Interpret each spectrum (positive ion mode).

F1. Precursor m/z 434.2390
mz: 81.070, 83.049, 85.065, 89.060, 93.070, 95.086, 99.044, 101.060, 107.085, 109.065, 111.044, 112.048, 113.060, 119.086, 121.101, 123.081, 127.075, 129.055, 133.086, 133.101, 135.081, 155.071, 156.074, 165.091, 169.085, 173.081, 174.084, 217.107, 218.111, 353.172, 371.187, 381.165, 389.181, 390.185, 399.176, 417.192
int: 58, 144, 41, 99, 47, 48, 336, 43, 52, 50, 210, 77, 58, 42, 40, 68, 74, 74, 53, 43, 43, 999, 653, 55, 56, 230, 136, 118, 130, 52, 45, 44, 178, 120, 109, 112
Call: Best ion formula, uncertain: C20H36NO9+. Observed at 455 s.
Peak formulas, by exact mass: 81.070 C6H9+; 83.049 C5H7O+; 85.065 C5H9O+; 89.060 C4H9O2+; 93.070 C7H9+; 95.086 C7H11+; 99.044 C5H7O2+; 101.060 C5H9O2+; 107.085 C8H11+; 109.065 C7H9O+; 111.044 C6H7O2+; 113.060 C6H9O2+; 119.086 C9H11+; 121.101 C9H13+; 123.081 C8H11O+; 127.075 C7H11O2+; 129.055 C6H9O3+; 133.086 C6H13O3+; 133.101 C10H13+; 135.081 C9H11O+; 155.071 C8H11O3+; 165.091 C10H13O2+; 169.085 C9H13O3+; 173.081 C8H13O4+; 217.107 C10H17O5+; 389.181 C18H29O9+

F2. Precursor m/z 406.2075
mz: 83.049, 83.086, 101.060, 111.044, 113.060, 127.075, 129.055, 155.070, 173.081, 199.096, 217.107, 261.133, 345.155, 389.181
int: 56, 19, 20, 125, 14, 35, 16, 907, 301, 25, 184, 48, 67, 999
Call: Tentatively 1,4,7,14,17-pentaoxacyclotricosane-8,13,18,23-tetrone, O=C1CCCCC(=O)OCCOC(=O)CCCCC(=O)OCCOCCO1 (C18H28O9, [M+NH4]+). Class: Carboxylic acids and derivatives. Observed at 459 s.
Chance of each structure for C18H28O9 [M+NH4]+: 1,4,7,14,17-pentaoxacyclotricosane-8,13,18,23-tetrone, O=C1CCCCC(=O)OCCOC(=O)CCCCC(=O)OCCOCCO1 (0.64); none of these (0.36)
Peak formulas, by exact mass: 83.049 C5H7O+; 111.044 C6H7O2+; 155.070 C8H11O3+; 173.081 C8H13O4+; 217.107 C10H17O5+; 261.133 C12H21O6+; 345.155 C16H25O8+; 389.181 C18H29O9+

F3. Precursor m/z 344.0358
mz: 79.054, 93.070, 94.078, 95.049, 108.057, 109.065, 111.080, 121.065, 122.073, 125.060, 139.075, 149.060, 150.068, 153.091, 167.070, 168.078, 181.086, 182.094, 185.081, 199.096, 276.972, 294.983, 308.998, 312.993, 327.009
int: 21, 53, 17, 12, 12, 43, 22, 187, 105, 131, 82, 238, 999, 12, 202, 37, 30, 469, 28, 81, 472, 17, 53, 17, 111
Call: Losses from the precursor: NH3 to 327.009. By mass alone: 125.060 C7H9O2+, 121.065 C8H9O+, 93.070 C7H9+. Tentative formulas, best first: C14H15ClNO5S+, score 0.44. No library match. Observed at 461 s.

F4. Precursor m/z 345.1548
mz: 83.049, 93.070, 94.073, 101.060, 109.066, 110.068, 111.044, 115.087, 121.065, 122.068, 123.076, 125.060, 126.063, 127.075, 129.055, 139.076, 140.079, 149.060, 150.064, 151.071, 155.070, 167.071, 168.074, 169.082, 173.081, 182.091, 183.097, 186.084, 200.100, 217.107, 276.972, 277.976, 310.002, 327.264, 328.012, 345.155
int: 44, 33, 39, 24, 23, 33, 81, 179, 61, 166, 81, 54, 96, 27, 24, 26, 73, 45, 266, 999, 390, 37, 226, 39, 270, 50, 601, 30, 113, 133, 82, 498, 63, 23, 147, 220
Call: Best ion formula, uncertain: C16H25O8+. This scan alone may not settle the call. Much of the strong signal is not assigned to this ion. Observed at 462 s.

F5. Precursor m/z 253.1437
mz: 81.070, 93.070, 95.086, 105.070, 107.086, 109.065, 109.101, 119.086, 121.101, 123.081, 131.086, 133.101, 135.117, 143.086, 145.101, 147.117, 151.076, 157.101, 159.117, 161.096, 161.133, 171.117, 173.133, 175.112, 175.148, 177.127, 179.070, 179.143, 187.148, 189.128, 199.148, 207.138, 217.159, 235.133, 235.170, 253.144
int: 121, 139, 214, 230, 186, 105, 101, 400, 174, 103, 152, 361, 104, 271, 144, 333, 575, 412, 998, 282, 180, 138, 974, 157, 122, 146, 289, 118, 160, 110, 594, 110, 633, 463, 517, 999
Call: Ion C14H21O4+, likely [M+H]+ of C14H20O4; structure open. Observed at 468 s.
Peak formulas, by exact mass: 81.070 C6H9+; 93.070 C7H9+; 95.086 C7H11+; 105.070 C8H9+; 107.086 C8H11+; 109.065 C7H9O+; 109.101 C8H13+; 119.086 C9H11+; 121.101 C9H13+; 123.081 C8H11O+; 131.086 C10H11+; 133.101 C10H13+; 135.117 C10H15+; 143.086 C11H11+; 145.101 C11H13+; 147.117 C11H15+; 151.076 C9H11O2+; 157.101 C12H13+; 159.117 C12H15+; 161.096 C11H13O+; 161.133 C12H17+; 171.117 C13H15+; 173.133 C13H17+; 175.112 C12H15O+; 175.148 C13H19+; 177.127 C12H17O+; 179.070 C10H11O3+; 179.143 C12H19O+; 189.128 C13H17O+; 207.138 C13H19O2+; 235.133 C14H19O3+; 253.144 precursor

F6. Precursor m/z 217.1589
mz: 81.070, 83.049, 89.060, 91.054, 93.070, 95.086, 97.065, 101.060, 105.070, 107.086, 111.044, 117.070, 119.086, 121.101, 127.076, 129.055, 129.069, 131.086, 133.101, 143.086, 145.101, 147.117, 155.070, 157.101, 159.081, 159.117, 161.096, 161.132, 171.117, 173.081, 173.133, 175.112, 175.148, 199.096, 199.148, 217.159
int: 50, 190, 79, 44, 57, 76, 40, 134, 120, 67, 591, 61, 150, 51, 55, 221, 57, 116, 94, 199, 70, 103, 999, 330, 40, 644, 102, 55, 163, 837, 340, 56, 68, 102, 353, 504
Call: Composition C15H21O+; not identified further. Observed at 468 s.

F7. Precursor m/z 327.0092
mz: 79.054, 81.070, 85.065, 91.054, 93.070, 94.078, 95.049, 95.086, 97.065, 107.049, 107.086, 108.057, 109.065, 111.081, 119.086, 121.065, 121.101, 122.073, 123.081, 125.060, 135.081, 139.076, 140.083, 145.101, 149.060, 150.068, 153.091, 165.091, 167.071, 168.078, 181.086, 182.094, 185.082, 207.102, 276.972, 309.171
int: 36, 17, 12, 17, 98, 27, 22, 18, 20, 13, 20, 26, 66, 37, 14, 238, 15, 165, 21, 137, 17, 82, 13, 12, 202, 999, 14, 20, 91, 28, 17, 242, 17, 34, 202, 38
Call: By mass alone: 125.060 C7H9O2+, 121.065 C8H9O+, 109.065 C7H9O+, 93.070 C7H9+. Tentative formulas, best first: C11H12BrN4O3+, score 0.19; C14H12ClO5S+, score 0.12. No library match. Observed at 468 s.

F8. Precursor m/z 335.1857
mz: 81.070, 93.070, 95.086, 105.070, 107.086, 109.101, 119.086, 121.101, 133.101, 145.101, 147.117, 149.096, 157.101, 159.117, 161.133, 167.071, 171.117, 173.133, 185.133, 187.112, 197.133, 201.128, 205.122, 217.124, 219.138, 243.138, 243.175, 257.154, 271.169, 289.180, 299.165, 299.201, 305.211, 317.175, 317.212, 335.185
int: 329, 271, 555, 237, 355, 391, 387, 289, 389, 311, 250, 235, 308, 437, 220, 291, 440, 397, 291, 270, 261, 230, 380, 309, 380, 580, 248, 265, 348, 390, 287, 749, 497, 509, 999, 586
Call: Composition C19H27O5+; not identified further. Observed at 472 s.
Peak formulas, by exact mass: 81.070 C6H9+; 93.070 C7H9+; 95.086 C7H11+; 105.070 C8H9+; 107.086 C8H11+; 109.101 C8H13+; 119.086 C9H11+; 121.101 C9H13+; 133.101 C10H13+; 145.101 C11H13+; 147.117 C11H15+; 149.096 C10H13O+; 157.101 C12H13+; 159.117 C12H15+; 161.133 C12H17+; 167.071 C9H11O3+; 171.117 C13H15+; 173.133 C13H17+; 185.133 C14H17+; 187.112 C13H15O+; 197.133 C15H17+; 201.128 C14H17O+; 205.122 C13H17O2+; 219.138 C14H19O2+; 243.138 C16H19O2+; 243.175 C17H23O+; 257.154 C17H21O2+; 271.169 C18H23O2+; 289.180 C18H25O3+; 299.165 C19H23O3+; 317.175 C19H25O4+; 335.185 precursor

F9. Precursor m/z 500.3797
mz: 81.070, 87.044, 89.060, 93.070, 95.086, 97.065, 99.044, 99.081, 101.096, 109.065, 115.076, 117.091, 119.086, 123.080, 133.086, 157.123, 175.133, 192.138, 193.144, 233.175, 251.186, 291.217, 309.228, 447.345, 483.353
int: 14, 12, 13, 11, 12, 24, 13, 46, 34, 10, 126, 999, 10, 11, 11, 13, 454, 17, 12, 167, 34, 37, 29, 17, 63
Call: Likely PPG (8), CC(O)COC(C)COC(C)COC(C)COC(C)COC(C)COC(C)COC(C)CO (C24H50O9, [M+NH4]+). Class: Organooxygen compounds. Observed at 473 s.
Chance of each structure for C24H50O9 [M+NH4]+: PPG (8), CC(O)COC(C)COC(C)COC(C)COC(C)COC(C)COC(C)COC(C)CO (0.77); OCCCOCCCOCCCOCCCOCCCOCCCOCCCOCCCO (0.05); CC(O)COC(C)COC(C)COC(C)COCC(C)OCC(C)OCC(C)OCC(C)O (0.04); none of these (0.14)
Peak formulas, by exact mass: 99.081 C6H11O+; 115.076 C6H11O2+; 117.091 C6H13O2+; 175.133 C9H19O3+; 233.175 C12H25O4+; 483.353 C24H51O9+

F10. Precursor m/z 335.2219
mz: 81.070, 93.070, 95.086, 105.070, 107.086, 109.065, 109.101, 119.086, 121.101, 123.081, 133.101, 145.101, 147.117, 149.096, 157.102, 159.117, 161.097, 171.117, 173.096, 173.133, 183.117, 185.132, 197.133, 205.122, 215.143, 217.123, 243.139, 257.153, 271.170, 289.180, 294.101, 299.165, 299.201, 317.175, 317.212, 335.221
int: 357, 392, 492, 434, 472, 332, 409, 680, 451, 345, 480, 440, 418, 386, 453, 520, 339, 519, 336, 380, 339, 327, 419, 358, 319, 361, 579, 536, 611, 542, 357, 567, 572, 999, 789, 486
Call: Composition C20H31O4+; not identified further. Observed at 474 s.
Peak formulas, by exact mass: 81.070 C6H9+; 93.070 C7H9+; 95.086 C7H11+; 105.070 C8H9+; 107.086 C8H11+; 109.065 C7H9O+; 109.101 C8H13+; 119.086 C9H11+; 121.101 C9H13+; 123.081 C8H11O+; 133.101 C10H13+; 145.101 C11H13+; 147.117 C11H15+; 149.096 C10H13O+; 157.102 C12H13+; 159.117 C12H15+; 161.097 C11H13O+; 171.117 C13H15+; 173.096 C12H13O+; 173.133 C13H17+; 183.117 C14H15+; 185.132 C14H17+; 205.122 C13H17O2+; 215.143 C15H19O+; 217.123 C14H17O2+; 257.153 C17H21O2+; 271.170 C18H23O2+; 289.180 C18H25O3+; 299.201 C20H27O2+; 317.212 C20H29O3+; 335.221 precursor

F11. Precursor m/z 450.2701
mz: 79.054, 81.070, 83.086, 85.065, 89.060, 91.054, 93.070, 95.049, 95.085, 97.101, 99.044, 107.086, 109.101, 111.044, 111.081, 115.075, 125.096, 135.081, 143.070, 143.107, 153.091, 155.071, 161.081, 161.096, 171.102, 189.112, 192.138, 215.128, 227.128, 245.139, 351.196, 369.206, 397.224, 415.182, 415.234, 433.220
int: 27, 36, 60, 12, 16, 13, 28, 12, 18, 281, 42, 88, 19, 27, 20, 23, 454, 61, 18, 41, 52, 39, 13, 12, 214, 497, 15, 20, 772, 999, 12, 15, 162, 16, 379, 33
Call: Best ion formula, uncertain: C21H40NO9+. Observed at 476 s.
Peak formulas, by exact mass: 83.086 C6H11+; 97.101 C7H13+; 99.044 C5H7O2+; 107.086 C8H11+; 125.096 C8H13O+; 135.081 C9H11O+; 143.107 C8H15O2+; 153.091 C9H13O2+; 171.102 C9H15O3+; 189.112 C9H17O4+; 227.128 C12H19O4+; 245.139 C12H21O5+; 397.224 C21H33O7+; 415.234 C21H35O8+

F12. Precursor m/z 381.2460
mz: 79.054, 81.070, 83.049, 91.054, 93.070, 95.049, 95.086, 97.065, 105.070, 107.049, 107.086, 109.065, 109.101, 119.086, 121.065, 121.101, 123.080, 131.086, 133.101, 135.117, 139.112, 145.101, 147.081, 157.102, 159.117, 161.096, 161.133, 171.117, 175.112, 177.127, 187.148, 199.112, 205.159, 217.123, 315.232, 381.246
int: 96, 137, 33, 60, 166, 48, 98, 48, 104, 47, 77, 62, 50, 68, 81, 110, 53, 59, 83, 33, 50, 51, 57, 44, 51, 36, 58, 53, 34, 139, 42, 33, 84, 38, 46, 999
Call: Tentative formulas, best first: C22H37O3S+, score 0.56. If C22H37O3S+: peaks explained: 315.232 C21H31O2+, 217.123 C14H17O2+, 205.159 C14H21O+, 199.112 C14H15O+, 187.148 C14H19+, 177.127 C12H17O+, 175.112 C12H15O+, 171.117 C13H15+, 161.133 C12H17+, 161.096 C11H13O+, 159.117 C12H15+, 157.102 C12H13+, 147.081 C10H11O+, 145.101 C11H13+, 139.112 C9H15O+, 135.117 C10H15+, 133.101 C10H13+, 131.086 C10H11+, 123.080 C8H11O+, 121.101 C9H13+, 121.065 C8H9O+, 119.086 C9H11+, 109.101 C8H13+, 109.065 C7H9O+, 107.086 C8H11+, 107.049 C7H7O+, 105.070 C8H9+, 97.065 C6H9O+, 95.086 C7H11+, 95.049 C6H7O+, 93.070 C7H9+, 91.054 C7H7+, 83.049 C5H7O+, 81.070 C6H9+, 79.054 C6H7+. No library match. Observed at 477 s.

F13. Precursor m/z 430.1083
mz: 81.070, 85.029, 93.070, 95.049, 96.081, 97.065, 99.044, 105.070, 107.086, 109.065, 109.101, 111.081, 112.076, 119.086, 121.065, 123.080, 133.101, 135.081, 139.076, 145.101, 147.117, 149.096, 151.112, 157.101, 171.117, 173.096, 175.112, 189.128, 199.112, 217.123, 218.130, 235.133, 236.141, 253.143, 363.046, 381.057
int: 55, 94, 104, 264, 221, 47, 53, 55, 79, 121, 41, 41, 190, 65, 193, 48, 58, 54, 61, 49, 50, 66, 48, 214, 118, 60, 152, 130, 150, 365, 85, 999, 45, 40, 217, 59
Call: By mass alone: 171.117 C13H15+, 157.101 C12H13+, 149.096 C10H13O+, 147.117 C11H15+, 139.076 C8H11O2+, 135.081 C9H11O+, 133.101 C10H13+, 121.065 C8H9O+, 119.086 C9H11+, 112.076 C6H10NO+, 109.065 C7H9O+, 107.086 C8H11+, 105.070 C8H9+, 99.044 C5H7O2+, 96.081 C6H10N+, 95.049 C6H7O+, 93.070 C7H9+, 85.029 C4H5O2+, 81.070 C6H9+. Tentative formulas, best first: C22H22Cl2N3O2+, score 0.24. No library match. Observed at 479 s.

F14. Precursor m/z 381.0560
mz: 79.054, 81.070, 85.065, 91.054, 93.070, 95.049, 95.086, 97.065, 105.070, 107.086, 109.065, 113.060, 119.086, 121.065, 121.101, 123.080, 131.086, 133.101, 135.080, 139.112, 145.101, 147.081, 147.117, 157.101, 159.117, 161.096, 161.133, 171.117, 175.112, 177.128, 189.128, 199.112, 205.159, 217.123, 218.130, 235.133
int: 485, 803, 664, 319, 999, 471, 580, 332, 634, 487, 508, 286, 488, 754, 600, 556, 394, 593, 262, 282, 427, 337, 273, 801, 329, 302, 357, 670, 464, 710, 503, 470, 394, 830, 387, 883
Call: By mass alone: 171.117 C13H15+, 161.133 C12H17+, 159.117 C12H15+, 157.101 C12H13+, 147.117 C11H15+, 145.101 C11H13+, 139.112 C9H15O+, 135.080 C9H11O+, 133.101 C10H13+, 131.086 C10H11+, 123.080 C8H11O+, 121.101 C9H13+, 121.065 C8H9O+, 119.086 C9H11+, 113.060 C6H9O2+, 109.065 C7H9O+, 107.086 C8H11+, 105.070 C8H9+, 97.065 C6H9O+, 95.086 C7H11+, 95.049 C6H7O+, 93.070 C7H9+, 91.054 C7H7+, 85.065 C5H9O+, 81.070 C6H9+, 79.054 C6H7+. Commonly read as 91.054 (benzyl or tropylium), though other structures fit. No formula scored well. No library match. Observed at 480 s.

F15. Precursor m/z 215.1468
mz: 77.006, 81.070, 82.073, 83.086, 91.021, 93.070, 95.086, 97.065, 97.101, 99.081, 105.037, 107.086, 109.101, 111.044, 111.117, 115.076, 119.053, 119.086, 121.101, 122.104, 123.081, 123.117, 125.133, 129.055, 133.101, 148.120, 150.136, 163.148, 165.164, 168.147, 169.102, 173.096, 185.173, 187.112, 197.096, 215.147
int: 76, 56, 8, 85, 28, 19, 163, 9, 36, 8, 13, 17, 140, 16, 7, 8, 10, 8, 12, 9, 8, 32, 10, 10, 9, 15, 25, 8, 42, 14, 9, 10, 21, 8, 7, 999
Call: Ion C12H23OS+, likely [M+H]+ of C12H22OS; structure open. Observed at 487 s.
Peak formulas, by exact mass: 77.006 C2H5OS+; 81.070 C6H9+; 83.086 C6H11+; 91.021 C3H7OS+; 93.070 C7H9+; 95.086 C7H11+; 97.065 C6H9O+; 97.101 C7H13+; 99.081 C6H11O+; 105.037 C4H9OS+; 107.086 C8H11+; 109.101 C8H13+; 111.117 C8H15+; 119.053 C5H11OS+; 119.086 C9H11+; 121.101 C9H13+; 123.081 C8H11O+; 123.117 C9H15+; 125.133 C9H17+; 133.101 C10H13+; 163.148 C12H19+; 165.164 C12H21+; 215.147 precursor

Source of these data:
Source given for the study: environmental samples
Acquired on: Q Exactive
Study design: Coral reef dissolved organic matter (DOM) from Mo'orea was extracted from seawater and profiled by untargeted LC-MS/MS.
Setting: coral reef, Mo'orea
Material: seawater DOM (PPL extract)
Method: Q Exactive LC-MS/MS, PPL extract
Data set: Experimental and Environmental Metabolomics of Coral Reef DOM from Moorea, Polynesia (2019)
